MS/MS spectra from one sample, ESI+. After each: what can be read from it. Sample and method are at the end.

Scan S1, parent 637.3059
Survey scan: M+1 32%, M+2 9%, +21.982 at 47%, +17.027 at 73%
large | 337.0246 [C11H15O8P2+] 393.0873 [C15H23O8P2+] 469.1185 [C21H27O8P2+ (loss of C12H24)] 525.1810 [C25H35O8P2+ (loss of C8H16)] 581.2438 [C29H43O8P2+ (loss of C4H8)]
medium | 147.1170 [C11H15+] 239.0477 [C11H12O4P+] 394.0908 526.1844 582.2468
Assignment: Best ion formula, uncertain: C33H51O8P2+. Estimated probability 0.58. Retention time: 7.4 min. Energy setting: 30.
Ranked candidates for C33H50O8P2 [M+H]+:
- CC(C)(C)c1ccc(OP2(=O)OCC3(CO2)COP(=O)(Oc2ccc(C(C)(C)C)cc2C(C)(C)C)OC3)c(C(C)(C)C)c1: 0.47
- not listed: 0.53

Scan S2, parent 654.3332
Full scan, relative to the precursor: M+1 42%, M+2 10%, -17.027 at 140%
large | 119.0857 [C9H11+] 525.1813 [C25H35O8P2+ (loss of C8H19N)] 581.2438 [C29H43O8P2+ (loss of C4H11N)]
medium | 337.0237 [C11H15O8P2+] 393.0874 [C15H23O8P2+] 469.1198 526.1850 582.2458 637.3060 [C33H51O8P2+ (loss of NH3)]
small | 282.2789
Assignment: Best ion formula, uncertain: C33H54NO8P2+. This spectrum alone may not be enough to confirm it. Estimated probability 0.62. Retention time: 7.4 min. Energy setting: 30.
Ranked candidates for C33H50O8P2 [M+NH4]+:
- CC(C)(C)c1ccc(OP2(=O)OCC3(CO2)COP(=O)(Oc2ccc(C(C)(C)C)cc2C(C)(C)C)OC3)c(C(C)(C)C)c1: 0.30
- not listed: 0.70

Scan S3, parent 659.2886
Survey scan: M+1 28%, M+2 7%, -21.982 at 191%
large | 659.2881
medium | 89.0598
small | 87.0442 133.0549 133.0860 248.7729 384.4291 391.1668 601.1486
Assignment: By mass alone: 133.0860 C6H13O3+, 89.0598 C4H9O2+, 87.0442 C4H7O2+. Possible markers: 133.0860 (polyethylene glycol unit), 89.0598 (polyethylene glycol unit). Retention time: 7.4 min. Energy setting: 30.

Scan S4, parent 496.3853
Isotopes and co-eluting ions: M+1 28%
large | 87.0442 [C4H7O2+] 89.0598 [C4H9O2+] 103.0391 [C4H7O3+] 131.0701 [C6H11O3+] 133.0860 [C6H13O3+] 327.0797 383.1443 384.1451 440.2077
medium | 177.1125 [C8H17O4+]
Assignment: Best ion formula, uncertain: C25H54NO8+. This spectrum alone may not be enough to confirm it. Estimated probability 0.80. Retention time: 7.4 min. Energy setting: 30.

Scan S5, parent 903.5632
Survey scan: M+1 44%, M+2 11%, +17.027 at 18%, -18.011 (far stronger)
large | 503.2450 521.2554 537.2504 [C32H33N4O4+] 538.2575 [C32H34N4O4+•] 565.2467 566.2511 581.2765 [C34H37N4O5+] 607.2562 [C35H35N4O6+] 625.2665 [C35H37N4O7+] 626.2692
Assignment: [M+H]+ of C55H74N4O7; a weak lead is C=Cc1c(C)c2cc3nc(c4c5nc(cc6[nH]c(cc1[nH]2)c(C)c6CC)C(C)=C5C(=O)OC4(O)C(=O)OC)C(CCC(=O)OCC=C(C)CCCC(C)CCCC(C)CCCC(C)C)C3C or something close to it. Class: Tetrapyrroles and derivatives. Estimated probability 0.61. Retention time: 7.4 min. Energy setting: 30.
Ranked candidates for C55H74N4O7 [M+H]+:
- C=Cc1c(C)c2cc3nc(c4c5nc(cc6[nH]c(cc1[nH]2)c(C)c6CC)C(C)=C5C(=O)OC4(O)C(=O)OC)C(CCC(=O)OCC=C(C)CCCC(C)CCCC(C)CCCC(C)C)C3C: 0.61
- not listed: 0.39

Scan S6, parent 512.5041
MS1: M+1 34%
large | 89.0598 256.2639 [C16H34NO+] 283.2637 [C18H35O2+] 512.5044 [C32H66NO3+ (precursor)]
medium | 133.0862 257.2667 270.2791 [C17H36NO+] 274.2749 [C16H36NO2+] 284.2664 494.4915
Assignment: Ion formula C32H66NO3+; adduct and structure open. This scan alone may not settle the call. Estimated probability 0.97. Retention time: 7.5 min. Energy setting: 30.

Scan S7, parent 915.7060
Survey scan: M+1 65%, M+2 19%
large | 317.2094 [C18H30NaO3+] 577.2454 609.2713 635.4656 [C39H64NaO5+] 636.4684 637.2662 915.7070 [C57H96NaO7+ (precursor)]
medium | 549.2503 599.5039 [C39H67O4+] 608.2644
Assignment: Best ion formula, uncertain: C57H96NaO7+. Retention time: 7.5 min. Energy setting: 30.

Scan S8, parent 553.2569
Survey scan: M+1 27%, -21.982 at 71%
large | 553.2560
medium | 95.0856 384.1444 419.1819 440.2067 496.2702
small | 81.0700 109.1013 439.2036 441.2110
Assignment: By mass alone: 109.1013 C8H13+, 95.0856 C7H11+, 81.0700 C6H9+. Retention time: 7.5 min. Energy setting: 30.

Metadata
MS platform: Thermo Orbitrap Exploris 120
Strain: isolate B61
Material: sterilized milk culture
Method: positive ion mode
Treatment: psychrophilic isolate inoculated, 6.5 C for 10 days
Group: psychrophile
This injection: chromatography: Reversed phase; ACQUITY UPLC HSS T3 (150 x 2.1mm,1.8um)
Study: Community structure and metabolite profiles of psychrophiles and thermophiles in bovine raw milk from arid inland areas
